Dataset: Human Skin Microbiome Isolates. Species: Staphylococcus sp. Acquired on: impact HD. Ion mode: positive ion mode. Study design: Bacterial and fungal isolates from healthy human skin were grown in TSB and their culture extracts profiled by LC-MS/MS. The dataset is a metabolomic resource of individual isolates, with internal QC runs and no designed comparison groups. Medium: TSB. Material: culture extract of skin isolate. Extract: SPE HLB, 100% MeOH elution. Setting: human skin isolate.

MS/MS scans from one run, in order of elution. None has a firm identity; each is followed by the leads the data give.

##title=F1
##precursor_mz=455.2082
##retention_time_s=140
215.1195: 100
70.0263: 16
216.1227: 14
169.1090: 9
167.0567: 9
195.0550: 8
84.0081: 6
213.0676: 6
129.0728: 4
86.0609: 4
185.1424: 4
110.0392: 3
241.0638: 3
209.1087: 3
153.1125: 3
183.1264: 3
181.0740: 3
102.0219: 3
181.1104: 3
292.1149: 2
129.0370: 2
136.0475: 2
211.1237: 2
Fragments with one fitting formula: 167.0567 C6H7N4O2+, 84.0081 C3H2NO2+. No confident formula. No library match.

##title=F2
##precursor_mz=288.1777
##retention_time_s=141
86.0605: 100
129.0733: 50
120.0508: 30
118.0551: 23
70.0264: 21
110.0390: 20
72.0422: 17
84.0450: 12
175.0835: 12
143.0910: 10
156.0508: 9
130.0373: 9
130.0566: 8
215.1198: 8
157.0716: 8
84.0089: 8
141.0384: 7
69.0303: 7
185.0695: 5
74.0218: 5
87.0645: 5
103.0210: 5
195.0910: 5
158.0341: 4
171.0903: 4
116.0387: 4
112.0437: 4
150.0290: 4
Reads as magnesium adduct ion (MgC11H26N3O4+). Estimated probability 0.55.

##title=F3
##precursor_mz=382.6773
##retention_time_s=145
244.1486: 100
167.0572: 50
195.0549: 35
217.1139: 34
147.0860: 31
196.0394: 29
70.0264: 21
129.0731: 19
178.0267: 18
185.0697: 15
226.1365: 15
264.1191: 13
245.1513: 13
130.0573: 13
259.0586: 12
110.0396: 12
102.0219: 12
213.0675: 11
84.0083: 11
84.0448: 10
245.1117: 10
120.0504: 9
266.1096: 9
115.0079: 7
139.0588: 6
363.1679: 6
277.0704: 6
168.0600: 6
Fragments with one fitting formula: 84.0448 C4H6NO+, 84.0083 C3H2NO2+. No confident formula. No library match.

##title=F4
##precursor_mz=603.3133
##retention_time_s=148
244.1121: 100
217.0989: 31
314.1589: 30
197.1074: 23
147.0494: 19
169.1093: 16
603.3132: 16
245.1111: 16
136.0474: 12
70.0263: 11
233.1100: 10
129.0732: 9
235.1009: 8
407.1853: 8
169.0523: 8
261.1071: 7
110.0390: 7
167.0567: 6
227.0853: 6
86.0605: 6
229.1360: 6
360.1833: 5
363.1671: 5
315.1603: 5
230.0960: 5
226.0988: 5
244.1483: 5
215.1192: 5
Fragments with one fitting formula: 167.0567 C6H7N4O2+, 86.0605 C4H8NO+. No confident formula. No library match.

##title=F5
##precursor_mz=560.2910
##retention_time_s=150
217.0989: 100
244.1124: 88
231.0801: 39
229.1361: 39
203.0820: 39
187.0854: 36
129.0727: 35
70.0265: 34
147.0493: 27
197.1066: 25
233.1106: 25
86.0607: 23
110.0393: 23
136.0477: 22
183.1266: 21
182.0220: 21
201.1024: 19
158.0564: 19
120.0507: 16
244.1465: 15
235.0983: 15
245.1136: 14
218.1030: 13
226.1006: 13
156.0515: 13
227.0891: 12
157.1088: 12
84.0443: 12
Fragments with one fitting formula: 157.1088 C6H13N4O+, 84.0443 C4H6NO+. No confident formula. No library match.

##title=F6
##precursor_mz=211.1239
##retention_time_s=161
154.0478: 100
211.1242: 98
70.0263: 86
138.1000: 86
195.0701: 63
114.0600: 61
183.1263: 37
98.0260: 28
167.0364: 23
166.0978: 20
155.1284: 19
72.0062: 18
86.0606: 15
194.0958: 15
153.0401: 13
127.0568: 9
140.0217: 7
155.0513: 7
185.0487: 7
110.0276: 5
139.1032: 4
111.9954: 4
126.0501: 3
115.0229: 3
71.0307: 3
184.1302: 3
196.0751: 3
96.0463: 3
Neutral losses: NH3 to 194.0958. No confident formula. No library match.

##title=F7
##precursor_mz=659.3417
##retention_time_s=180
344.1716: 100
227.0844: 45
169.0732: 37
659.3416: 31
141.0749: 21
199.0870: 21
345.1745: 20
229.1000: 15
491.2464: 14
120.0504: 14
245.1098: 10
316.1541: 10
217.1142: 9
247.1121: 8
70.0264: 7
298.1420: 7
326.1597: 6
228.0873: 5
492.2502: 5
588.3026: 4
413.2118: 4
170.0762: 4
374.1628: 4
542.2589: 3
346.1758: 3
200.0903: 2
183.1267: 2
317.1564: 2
Tentative composition C32H47N6O9+. The call may need more than this one scan. Estimated probability 0.76.
Possible structures for C32H46N6O9 [M+H]+ (probability): CC(N)C(=O)N1CCCC1C(=O)NC(Cc1ccccc1)C(=O)N1CCCC1C(=O)NC(CCC(=O)O)C(=O)NC(C(=O)O)C(C)C (in silico), p=0.17 | none of these, p=0.83

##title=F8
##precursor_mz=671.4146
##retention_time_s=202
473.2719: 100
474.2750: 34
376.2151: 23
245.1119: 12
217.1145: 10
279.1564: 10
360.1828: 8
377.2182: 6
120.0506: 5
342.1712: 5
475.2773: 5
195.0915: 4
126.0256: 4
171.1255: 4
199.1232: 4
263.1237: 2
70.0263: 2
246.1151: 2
Tentative composition C35H55N6O7+. The call may need more than this one scan. Estimated probability 0.60.

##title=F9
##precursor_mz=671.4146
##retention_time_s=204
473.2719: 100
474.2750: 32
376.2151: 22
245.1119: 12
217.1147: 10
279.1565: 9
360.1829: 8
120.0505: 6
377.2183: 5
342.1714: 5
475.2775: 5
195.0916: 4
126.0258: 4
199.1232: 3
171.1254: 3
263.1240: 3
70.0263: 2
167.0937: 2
Tentative composition C35H55N6O7+. The call may need more than this one scan. Estimated probability 0.54.

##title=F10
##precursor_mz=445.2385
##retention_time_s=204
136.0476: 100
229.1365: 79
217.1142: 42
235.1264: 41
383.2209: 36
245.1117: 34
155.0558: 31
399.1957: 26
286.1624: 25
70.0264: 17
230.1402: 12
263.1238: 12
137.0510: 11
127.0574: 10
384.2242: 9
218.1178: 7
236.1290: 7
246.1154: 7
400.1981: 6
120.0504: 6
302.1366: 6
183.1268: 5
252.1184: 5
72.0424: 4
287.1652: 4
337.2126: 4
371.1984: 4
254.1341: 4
Reads as magnesium adduct ion (MgC17H38N2O8Na+). Estimated probability 0.53.

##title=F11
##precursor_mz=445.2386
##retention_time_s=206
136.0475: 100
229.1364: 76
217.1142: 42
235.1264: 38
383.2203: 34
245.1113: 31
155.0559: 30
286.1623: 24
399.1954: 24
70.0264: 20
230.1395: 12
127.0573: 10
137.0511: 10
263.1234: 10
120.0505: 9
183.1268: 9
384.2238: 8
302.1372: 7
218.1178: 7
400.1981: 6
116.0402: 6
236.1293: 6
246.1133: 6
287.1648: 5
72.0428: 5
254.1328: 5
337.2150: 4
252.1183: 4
Reads as magnesium adduct ion (MgC17H38N2O8Na+). Estimated probability 0.53.

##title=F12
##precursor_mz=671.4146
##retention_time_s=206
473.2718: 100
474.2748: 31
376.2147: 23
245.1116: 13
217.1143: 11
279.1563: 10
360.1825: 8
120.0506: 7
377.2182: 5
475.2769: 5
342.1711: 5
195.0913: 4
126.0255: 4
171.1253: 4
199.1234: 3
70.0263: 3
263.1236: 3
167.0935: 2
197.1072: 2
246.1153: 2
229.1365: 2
Tentative composition C35H55N6O7+. The call may need more than this one scan. Estimated probability 0.59.

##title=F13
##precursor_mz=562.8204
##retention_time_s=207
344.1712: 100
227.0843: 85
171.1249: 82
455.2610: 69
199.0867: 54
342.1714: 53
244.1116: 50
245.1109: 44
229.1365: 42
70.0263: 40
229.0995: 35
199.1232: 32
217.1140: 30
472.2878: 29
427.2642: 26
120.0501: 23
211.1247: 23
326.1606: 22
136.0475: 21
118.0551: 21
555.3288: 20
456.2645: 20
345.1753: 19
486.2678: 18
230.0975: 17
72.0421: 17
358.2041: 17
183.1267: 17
No confident formula. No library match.

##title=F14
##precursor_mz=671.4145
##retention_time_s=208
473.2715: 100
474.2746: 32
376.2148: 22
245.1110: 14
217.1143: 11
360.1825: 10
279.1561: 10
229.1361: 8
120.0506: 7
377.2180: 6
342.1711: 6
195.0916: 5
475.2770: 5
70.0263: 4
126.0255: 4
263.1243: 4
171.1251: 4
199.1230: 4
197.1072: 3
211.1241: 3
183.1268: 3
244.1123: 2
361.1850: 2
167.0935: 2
Tentative composition C35H55N6O7+. The call may need more than this one scan. Estimated probability 0.58.

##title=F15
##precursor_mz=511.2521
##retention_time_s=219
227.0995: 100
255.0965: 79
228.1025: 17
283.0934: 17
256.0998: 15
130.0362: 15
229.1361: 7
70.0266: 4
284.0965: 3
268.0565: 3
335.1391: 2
No confident formula. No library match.

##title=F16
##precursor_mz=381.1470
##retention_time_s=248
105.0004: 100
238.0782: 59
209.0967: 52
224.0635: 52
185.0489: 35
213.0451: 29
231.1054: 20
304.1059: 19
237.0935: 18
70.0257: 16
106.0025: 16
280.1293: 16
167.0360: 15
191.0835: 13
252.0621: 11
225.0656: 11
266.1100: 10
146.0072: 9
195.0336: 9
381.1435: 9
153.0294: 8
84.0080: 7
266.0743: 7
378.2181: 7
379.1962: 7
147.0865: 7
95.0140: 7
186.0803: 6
Fragments with one fitting formula: 153.0294 C6H5N2O3+, 84.0080 C3H2NO2+. No confident formula. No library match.

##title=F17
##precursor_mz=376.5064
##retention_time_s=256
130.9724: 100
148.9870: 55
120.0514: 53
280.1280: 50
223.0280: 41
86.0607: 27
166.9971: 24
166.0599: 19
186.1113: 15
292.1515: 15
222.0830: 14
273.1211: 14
Reads as inorganic or metal-containing ion. A better scan would help confirm this. Estimated probability 0.76.

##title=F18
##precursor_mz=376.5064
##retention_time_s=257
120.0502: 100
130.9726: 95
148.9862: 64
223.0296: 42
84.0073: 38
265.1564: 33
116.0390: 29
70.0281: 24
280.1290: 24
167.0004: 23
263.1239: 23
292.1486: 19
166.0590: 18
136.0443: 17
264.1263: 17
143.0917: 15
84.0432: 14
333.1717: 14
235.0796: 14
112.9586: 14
Reads as inorganic or metal-containing ion. A better scan would help confirm this. Estimated probability 0.76.

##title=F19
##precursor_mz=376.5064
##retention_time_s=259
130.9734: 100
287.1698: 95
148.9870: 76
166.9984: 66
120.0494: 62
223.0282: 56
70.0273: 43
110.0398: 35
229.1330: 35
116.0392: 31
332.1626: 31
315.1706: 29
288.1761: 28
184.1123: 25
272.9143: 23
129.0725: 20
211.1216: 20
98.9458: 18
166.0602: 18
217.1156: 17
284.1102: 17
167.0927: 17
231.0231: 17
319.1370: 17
Reads as inorganic or metal-containing ion. A better scan would help confirm this. Estimated probability 0.75.
